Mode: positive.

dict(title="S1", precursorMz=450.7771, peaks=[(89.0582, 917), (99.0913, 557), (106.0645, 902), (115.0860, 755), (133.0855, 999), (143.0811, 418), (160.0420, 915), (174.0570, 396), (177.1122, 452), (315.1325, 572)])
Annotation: By mass alone: 115.0860 C5H11N2O+, 106.0645 C7H8N+, 99.0913 C5H11N2+, 89.0582 C4H9O2+. Often a marker: 89.0582 (polyethylene glycol unit); isomers are possible. RT = 3.5 min

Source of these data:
Organism or sample type: Homo sapiens
Acquired on: maXis
Study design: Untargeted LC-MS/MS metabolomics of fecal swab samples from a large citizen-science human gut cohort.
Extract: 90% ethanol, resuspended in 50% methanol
Material: feces
Project: AmericanGut3K dataset
